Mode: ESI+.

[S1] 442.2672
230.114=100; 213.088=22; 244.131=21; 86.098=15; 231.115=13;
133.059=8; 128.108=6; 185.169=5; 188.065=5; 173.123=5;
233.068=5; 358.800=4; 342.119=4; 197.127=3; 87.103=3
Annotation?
Likely formula C20H35N5O6 ([M+H]+, ion C20H36N5O6+). Confidence 0.83. It comes off at 85 s.
Structure candidates for C20H35N5O6 [M+H]+, most likely first: 0.06 CCC(C)C(N)C(=O)NC(C(=O)N1CCCC1C(=O)NC(CC(N)=O)C(=O)O)C(C)C (in silico); 0.04 CC(C)CC(N)C(=O)NC(C(=O)N1CCCC1C(=O)NC(CC(N)=O)C(=O)O)C(C)C (in silico); 0.90 not listed

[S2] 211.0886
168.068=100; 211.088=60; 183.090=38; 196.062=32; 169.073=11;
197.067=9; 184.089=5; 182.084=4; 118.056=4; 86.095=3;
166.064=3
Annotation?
[M+H]+ of C13H10N2O, probably Pyocyanin, C[n+]1c2ccccc2nc2c([O-])cccc21. Likely class: Diazanaphthalenes. Confidence 0.89. It comes off at 92 s.
Structure candidates for C13H10N2O [M+H]+, most likely first: 0.89 Pyocyanin, C[n+]1c2ccccc2nc2c([O-])cccc21; 0.11 not listed

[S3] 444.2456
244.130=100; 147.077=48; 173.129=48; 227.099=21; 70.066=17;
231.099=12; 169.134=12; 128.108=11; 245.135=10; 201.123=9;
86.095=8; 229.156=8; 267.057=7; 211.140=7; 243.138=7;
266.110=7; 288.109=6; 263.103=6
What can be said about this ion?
Likely formula C19H33N5O7 ([M+H]+, ion C19H34N5O7+). A better scan would help confirm this. Confidence 0.78. It comes off at 111 s.

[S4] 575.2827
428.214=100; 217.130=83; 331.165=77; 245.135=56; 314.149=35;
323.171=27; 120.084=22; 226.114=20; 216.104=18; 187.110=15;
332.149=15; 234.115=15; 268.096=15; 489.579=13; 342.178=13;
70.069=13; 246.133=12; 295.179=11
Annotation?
Likely NC(=O)CCC(NC(=O)C1CCCN1C(=O)C1CCCN1C(=O)C(N)Cc1ccccc1)C(=O)NC(CO)C(=O)O or a close isomer (C27H38N6O8, [M+H]+). A better scan would help confirm this. Confidence 0.70. It comes off at 111 s.
Structure candidates for C27H38N6O8 [M+H]+, most likely first: 0.70 NC(=O)CCC(NC(=O)C1CCCN1C(=O)C1CCCN1C(=O)C(N)Cc1ccccc1)C(=O)NC(CO)C(=O)O; 0.30 not listed

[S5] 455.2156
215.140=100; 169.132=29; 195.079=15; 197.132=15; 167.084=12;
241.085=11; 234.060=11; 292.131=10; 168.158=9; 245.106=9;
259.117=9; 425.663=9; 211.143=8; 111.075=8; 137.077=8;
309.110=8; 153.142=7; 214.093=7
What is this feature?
Likely formula C20H30N4O8 ([M+H]+, ion C20H31N4O8+). A better scan would help confirm this. Confidence 0.88. It comes off at 115 s.
Structure candidates for C20H30N4O8 [M+H]+, most likely first: 0.18 CC(C)C(NC(=O)C1CCCN1C(=O)C(CCC(=O)O)NC(=O)C1CCC(=O)N1)C(=O)O (in silico); 0.82 not listed

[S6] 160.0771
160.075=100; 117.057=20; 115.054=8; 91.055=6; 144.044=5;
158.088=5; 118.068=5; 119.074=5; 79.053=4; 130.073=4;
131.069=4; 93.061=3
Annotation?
Precursor loses CH3NO to 115.054. Likely formula C10H9NO ([M+H]+, ion C10H10NO+). Confidence 0.89. It comes off at 115 s.
Structure candidates for C10H9NO [M+H]+, most likely first: 0.18 Hydroxymethylquinoline, Cc1cc(O)c2ccccc2n1; 0.04 1,4a,5,5a-tetrahydrocyclopropa[f]indole-3-carbaldehyde, O=Cc1c[nH]c2c1=CC1CC1C=2; 0.04 1-methyl-2-quinolinone, Cn1c(=O)ccc2ccccc21; 0.74 not listed

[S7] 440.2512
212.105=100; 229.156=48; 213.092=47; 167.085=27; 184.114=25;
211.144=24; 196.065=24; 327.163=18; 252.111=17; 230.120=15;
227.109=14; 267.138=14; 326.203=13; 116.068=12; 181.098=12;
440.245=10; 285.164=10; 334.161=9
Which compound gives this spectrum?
Likely formula C20H33N5O6 ([M+H]+, ion C20H34N5O6+). A better scan would help confirm this. Confidence 0.85. It comes off at 117 s.
Structure candidates for C20H33N5O6 [M+H]+, most likely first: 0.05 CCC(C)C(N)C(=O)N1CCCC1C(=O)NC(CC(N)=O)C(=O)N1CCCC1C(=O)O (in silico); 0.05 CC(C)CC(N)C(=O)N1CCCC1C(=O)NC(CC(N)=O)C(=O)N1CCCC1C(=O)O (in silico); 0.90 not listed

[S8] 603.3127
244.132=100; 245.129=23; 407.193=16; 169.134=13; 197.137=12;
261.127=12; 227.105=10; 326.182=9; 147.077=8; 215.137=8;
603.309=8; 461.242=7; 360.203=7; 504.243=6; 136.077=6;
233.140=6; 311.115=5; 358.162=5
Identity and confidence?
Tentative composition C29H43N6O8+. A better scan would help confirm this. Confidence 0.66. It comes off at 117 s.
Structure candidates for C29H42N6O8 [M+H]+, most likely first: 0.26 CC(C)C(N)C(=O)N1CCCC1C(=O)NC(Cc1ccc(O)cc1)C(=O)N1CCCC1C(=O)NC(CCC(N)=O)C(=O)O; 0.74 not listed

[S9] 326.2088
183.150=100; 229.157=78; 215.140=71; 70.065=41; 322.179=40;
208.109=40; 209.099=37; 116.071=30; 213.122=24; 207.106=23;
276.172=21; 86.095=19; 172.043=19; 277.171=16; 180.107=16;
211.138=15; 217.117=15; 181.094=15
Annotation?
Likely formula C16H27N3O4 ([M+H]+, ion C16H28N3O4+). A better scan would help confirm this. Confidence 0.70. It comes off at 121 s.
Structure candidates for C16H27N3O4 [M+H]+, most likely first: 0.20 Ile-Pro-Pro, CCC(C)C(N)C(=O)N1CCCC1C(=O)N1CCCC1C(=O)O; 0.19 Leu-Pro-Pro, CC(C)CC(N)C(=O)N1CCCC1C(=O)N1CCCC1C(=O)O; 0.61 not listed

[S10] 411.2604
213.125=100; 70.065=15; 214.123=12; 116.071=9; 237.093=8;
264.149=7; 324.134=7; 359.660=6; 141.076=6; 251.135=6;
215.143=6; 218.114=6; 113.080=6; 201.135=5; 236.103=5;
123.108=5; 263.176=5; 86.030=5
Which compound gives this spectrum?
Tentatively CC(C)C(N)C(=O)NC(C(=O)N1CCCC1C(=O)N1CCCC1C(=O)O)C(C)C or a related isomer (C20H34N4O5, [M+H]+). Confidence 0.68. It comes off at 121 s.
Structure candidates for C20H34N4O5 [M+H]+, most likely first: 0.68 CC(C)C(N)C(=O)NC(C(=O)N1CCCC1C(=O)N1CCCC1C(=O)O)C(C)C; 0.32 not listed

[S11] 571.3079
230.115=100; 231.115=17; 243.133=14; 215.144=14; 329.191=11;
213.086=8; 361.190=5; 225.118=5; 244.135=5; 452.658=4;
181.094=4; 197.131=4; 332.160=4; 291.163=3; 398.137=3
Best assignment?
Likely formula C25H42N6O9 ([M+H]+, ion C25H43N6O9+). A better scan would help confirm this. Confidence 0.82. It comes off at 122 s.
Structure candidates for C25H42N6O9 [M+H]+, most likely first: 0.40 CCC(C)C(NC(=O)C(N)CCC(=O)O)C(=O)NC(C(=O)N1CCCC1C(=O)NC(CC(N)=O)C(=O)O)C(C)C; 0.60 not listed

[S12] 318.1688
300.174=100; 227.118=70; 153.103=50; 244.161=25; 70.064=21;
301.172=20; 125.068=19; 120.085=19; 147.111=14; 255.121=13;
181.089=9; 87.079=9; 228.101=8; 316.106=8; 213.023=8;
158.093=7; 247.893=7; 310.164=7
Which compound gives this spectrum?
Tentative composition C18H24NO4+. A better scan would help confirm this. Much of the strong signal is not assigned to this ion. It comes off at 123 s.

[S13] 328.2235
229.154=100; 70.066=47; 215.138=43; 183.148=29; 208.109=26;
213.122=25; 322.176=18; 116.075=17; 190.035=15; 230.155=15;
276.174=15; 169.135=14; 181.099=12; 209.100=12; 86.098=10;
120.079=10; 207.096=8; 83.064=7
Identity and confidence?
Likely formula C16H29N3O4 ([M+H]+, ion C16H30N3O4+). Confidence 0.94. It comes off at 124 s.
Structure candidates for C16H29N3O4 [M+H]+, most likely first: 0.14 Diprotin B, CC(C)CC(NC(=O)C1CCCN1C(=O)C(N)C(C)C)C(=O)O; 0.10 CCC(C)C(NC(=O)C1CCCN1C(=O)C(N)C(C)C)C(=O)O; 0.76 not listed

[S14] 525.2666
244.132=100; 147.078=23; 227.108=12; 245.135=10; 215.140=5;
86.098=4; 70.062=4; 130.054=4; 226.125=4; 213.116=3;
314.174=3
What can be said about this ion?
Likely formula C23H36N6O8 ([M+H]+, ion C23H37N6O8+). Confidence 0.86. It comes off at 127 s.
Structure candidates for C23H36N6O8 [M+H]+, most likely first: 0.06 CC(C)CC(NC(=O)CNC(=O)C1CCC(=O)N1)C(=O)N1CCCC1C(=O)NC(CCC(N)=O)C(=O)O (in silico); 0.04 CCC(C)C(NC(=O)CNC(=O)C1CCC(=O)N1)C(=O)N1CCCC1C(=O)NC(CCC(N)=O)C(=O)O (in silico); 0.90 not listed

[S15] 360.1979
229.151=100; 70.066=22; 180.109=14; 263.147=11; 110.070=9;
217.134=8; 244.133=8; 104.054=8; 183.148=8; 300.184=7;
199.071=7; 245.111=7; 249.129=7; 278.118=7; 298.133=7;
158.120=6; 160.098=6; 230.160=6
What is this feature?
Tentative composition C16H30N3O4S+. A better scan would help confirm this. Confidence 0.62. It comes off at 128 s.
Structure candidates for C16H29N3O4S [M+H]+, most likely first: 0.11 Met-Pro-Ile, CCC(C)C(NC(=O)C1CCCN1C(=O)C(N)CCSC)C(=O)O; 0.06 Met-Pro-Leu, CSCCC(N)C(=O)N1CCCC1C(=O)NC(CC(C)C)C(=O)O; 0.03 Ile-Pro-Met, CCC(C)C(N)C(=O)N1CCCC1C(=O)NC(CCSC)C(=O)O; 0.03 Met-Ile-Pro, CCC(C)C(NC(=O)C(N)CCSC)C(=O)N1CCCC1C(=O)O; 0.03 Leu-Pro-Met, CSCCC(NC(=O)C1CCCN1C(=O)C(N)CC(C)C)C(=O)O; 0.74 not listed

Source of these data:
Organism: Pseudomonas aeruginosa
MS platform: microTOF LC
Study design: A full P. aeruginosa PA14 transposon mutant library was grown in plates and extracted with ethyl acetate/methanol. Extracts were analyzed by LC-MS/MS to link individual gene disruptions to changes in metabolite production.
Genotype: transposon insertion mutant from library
Extract: ethyl acetate/methanol
Strain: PA14
Dataset: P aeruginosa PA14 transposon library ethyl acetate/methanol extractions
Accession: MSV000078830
